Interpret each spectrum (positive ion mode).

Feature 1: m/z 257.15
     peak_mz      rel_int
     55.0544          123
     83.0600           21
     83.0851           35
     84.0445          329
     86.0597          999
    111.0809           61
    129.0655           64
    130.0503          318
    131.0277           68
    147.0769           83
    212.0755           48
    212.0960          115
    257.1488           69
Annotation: Low-mass fragments fit 147.0769 C5H11N2O3+, 130.0503 C5H8NO3+, 129.0655 C5H9N2O2+, 111.0809 C7H11O+, 86.0597 C4H8NO+, 84.0445 C4H6NO+, 55.0544 C4H7+. RT = 344 s

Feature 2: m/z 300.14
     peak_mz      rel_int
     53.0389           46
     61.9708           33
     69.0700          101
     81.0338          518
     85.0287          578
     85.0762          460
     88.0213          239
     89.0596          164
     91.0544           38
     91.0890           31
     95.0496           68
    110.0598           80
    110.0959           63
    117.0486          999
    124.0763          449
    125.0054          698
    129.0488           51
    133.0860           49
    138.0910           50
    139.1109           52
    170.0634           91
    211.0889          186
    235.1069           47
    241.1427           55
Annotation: Low-mass fragments fit 138.0910 C8H12NO+, 110.0598 C6H8NO+, 95.0496 C6H7O+, 89.0596 C4H9O2+, 85.0762 C4H9N2+, 85.0287 C4H5O2+, 81.0338 C5H5O+, 69.0700 C5H9+. RT = 345 s

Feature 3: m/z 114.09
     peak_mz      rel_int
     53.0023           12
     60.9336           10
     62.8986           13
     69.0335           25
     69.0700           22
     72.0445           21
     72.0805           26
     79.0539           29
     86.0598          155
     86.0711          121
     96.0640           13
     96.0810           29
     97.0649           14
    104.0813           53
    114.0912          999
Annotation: Low-mass fragments fit 97.0649 C6H9O+, 96.0810 C6H10N+, 86.0711 C3H8N3+, 86.0598 C4H8NO+, 72.0805 C4H10N+, 72.0445 C3H6NO+, 69.0700 C5H9+, 69.0335 C4H5O+. RT = 348 s

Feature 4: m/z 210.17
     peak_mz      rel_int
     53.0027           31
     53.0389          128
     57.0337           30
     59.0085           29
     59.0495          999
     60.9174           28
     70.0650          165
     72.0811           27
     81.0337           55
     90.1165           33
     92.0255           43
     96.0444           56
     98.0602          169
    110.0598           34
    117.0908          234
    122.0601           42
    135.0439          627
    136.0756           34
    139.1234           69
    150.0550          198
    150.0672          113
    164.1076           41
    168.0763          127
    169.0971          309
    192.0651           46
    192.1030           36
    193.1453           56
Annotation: Low-mass fragments fit 139.1234 C8H15N2+. RT = 349 s

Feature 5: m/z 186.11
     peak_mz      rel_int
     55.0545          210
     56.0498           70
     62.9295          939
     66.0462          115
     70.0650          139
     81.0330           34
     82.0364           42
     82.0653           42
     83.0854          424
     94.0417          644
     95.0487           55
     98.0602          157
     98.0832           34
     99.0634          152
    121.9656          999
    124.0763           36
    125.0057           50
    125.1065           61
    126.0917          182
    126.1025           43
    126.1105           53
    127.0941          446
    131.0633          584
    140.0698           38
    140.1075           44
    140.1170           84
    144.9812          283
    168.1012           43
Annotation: No annotation. RT = 349 s

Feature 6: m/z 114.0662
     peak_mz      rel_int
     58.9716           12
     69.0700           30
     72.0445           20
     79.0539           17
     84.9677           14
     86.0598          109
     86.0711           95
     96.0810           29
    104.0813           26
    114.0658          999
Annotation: Low-mass fragments fit 86.0711 C3H8N3+, 86.0598 C4H8NO+, 72.0445 C3H6NO+, 69.0700 C5H9+. RT = 350 s

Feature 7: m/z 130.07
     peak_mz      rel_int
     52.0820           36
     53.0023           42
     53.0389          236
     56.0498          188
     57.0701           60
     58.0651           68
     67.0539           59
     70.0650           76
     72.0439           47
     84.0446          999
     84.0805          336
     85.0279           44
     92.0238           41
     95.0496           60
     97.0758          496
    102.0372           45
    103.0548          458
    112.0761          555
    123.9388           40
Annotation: Low-mass fragments fit 84.0805 C5H10N+, 70.0650 C4H8N+, 67.0539 C5H7+, 58.0651 C3H8N+, 57.0701 C4H9+, 56.0498 C3H6N+, 53.0389 C4H5+. RT = 350 s

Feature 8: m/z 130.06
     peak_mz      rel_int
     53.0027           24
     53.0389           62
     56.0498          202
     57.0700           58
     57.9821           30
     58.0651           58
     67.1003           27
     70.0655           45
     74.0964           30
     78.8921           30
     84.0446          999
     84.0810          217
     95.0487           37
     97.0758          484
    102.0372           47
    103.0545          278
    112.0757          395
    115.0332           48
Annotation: Low-mass fragments fit 84.0446 C4H6NO+, 58.0651 C3H8N+, 56.0498 C3H6N+. RT = 352 s

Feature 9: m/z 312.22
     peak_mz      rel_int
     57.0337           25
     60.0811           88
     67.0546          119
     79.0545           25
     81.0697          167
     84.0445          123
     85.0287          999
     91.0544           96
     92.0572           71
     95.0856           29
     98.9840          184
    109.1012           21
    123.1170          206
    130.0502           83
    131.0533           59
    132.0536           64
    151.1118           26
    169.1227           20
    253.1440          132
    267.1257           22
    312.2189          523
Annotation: Low-mass fragments fit 123.1170 C9H15+, 91.0544 C7H7+, 85.0287 C4H5O2+, 84.0445 C4H6NO+, 81.0697 C6H9+, 67.0546 C5H7+, 60.0811 C3H10N+. RT = 352 s

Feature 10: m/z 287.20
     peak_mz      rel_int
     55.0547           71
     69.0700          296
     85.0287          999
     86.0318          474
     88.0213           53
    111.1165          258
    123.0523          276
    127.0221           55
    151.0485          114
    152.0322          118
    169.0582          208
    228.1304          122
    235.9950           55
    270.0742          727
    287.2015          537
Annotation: Low-mass fragments fit 111.1165 C8H15+, 85.0287 C4H5O2+, 69.0700 C5H9+, 55.0547 C4H7+. RT = 353 s

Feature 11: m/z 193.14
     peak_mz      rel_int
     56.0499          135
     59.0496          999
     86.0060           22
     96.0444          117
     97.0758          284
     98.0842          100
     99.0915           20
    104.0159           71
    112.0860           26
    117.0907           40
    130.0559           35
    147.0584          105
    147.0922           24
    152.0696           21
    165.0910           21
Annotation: Unknown. RT = 353 s

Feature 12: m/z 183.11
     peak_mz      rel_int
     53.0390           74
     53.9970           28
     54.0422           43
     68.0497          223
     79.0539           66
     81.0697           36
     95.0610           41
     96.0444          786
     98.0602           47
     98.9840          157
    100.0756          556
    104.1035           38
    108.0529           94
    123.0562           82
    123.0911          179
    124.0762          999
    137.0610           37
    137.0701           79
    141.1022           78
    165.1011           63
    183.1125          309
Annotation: Low-mass fragments fit 141.1022 C7H13N2O+, 100.0756 C5H10NO+. RT = 353 s

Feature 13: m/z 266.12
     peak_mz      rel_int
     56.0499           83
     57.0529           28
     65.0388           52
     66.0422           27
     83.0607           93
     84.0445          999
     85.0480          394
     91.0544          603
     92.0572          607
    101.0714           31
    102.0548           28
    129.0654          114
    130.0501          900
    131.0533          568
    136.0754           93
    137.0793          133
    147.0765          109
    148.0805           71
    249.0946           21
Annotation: Low-mass fragments fit 136.0754 C8H10NO+, 129.0654 C5H9N2O2+, 91.0544 C7H7+, 84.0445 C4H6NO+, 65.0388 C5H5+, 56.0499 C3H6N+. RT = 353 s

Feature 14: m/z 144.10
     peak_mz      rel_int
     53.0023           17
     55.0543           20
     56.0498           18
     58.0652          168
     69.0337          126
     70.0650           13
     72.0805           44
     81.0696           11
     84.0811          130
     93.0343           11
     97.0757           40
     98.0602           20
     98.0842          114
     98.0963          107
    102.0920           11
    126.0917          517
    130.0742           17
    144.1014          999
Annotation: Low-mass fragments fit 98.0963 C6H12N+, 97.0757 C5H9N2+, 72.0805 C4H10N+. RT = 354 s

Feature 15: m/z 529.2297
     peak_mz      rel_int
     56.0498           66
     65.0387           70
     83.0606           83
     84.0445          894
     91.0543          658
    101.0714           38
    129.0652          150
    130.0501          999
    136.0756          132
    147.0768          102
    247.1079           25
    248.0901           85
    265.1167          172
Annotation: Low-mass fragments fit 147.0768 C5H11N2O3+, 136.0756 C8H10NO+, 130.0501 C5H8NO3+, 91.0543 C7H7+, 84.0445 C4H6NO+, 83.0606 C4H7N2+, 65.0387 C5H5+, 56.0498 C3H6N+. RT = 354 s

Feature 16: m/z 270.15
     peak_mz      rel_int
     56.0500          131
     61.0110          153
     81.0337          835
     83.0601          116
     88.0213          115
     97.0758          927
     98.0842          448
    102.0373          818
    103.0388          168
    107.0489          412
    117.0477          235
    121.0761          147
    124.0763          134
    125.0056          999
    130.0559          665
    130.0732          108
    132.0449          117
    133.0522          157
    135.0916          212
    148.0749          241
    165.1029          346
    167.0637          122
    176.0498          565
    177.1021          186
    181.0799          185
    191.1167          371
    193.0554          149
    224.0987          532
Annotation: Low-mass fragments fit 121.0761 C7H9N2+, 107.0489 C7H7O+, 81.0337 C5H5O+, 56.0500 C3H6N+. RT = 354 s

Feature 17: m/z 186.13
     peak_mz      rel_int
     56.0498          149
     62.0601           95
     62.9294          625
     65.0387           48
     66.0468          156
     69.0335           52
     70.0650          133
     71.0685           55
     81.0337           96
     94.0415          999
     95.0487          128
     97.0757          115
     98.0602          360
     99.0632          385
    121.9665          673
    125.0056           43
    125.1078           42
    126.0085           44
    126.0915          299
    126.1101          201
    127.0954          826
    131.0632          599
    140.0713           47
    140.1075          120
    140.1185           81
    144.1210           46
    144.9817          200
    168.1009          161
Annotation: Low-mass fragments fit 70.0650 C4H8N+, 56.0498 C3H6N+. RT = 355 s

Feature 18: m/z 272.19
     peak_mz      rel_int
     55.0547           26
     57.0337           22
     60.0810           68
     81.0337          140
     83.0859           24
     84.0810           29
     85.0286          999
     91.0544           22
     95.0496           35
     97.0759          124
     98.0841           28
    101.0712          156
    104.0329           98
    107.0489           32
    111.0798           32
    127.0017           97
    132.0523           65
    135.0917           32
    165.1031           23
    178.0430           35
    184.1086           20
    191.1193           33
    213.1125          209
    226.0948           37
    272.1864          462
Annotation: Low-mass fragments fit 97.0759 C5H9N2+, 60.0810 C3H10N+. RT = 355 s

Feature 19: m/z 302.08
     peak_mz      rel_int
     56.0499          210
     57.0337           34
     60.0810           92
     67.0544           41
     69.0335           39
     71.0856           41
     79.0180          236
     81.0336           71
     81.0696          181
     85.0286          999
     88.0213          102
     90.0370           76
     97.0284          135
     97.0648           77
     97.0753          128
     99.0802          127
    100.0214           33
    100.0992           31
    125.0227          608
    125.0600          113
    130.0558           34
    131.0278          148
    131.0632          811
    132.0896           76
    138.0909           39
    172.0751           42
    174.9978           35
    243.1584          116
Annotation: Low-mass fragments fit 125.0600 C7H9O2+, 99.0802 C6H11O+, 97.0284 C5H5O2+, 85.0286 C4H5O2+, 81.0696 C6H9+, 79.0180 C5H3O+, 60.0810 C3H10N+, 56.0499 C3H6N+. RT = 357 s

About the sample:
Organism: Homo sapiens
Mass spectrometer: Q Exactive
Study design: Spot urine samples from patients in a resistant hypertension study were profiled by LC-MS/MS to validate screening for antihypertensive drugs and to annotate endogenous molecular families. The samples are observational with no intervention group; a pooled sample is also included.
Clinical group: resistant hypertension patients
Extract: chloroform/methanol/water (1:3:1)
Material: urine
Smoking: NonSmoker
Method: pHILIC, Q Exactive, positive mode MS/MS
Dataset: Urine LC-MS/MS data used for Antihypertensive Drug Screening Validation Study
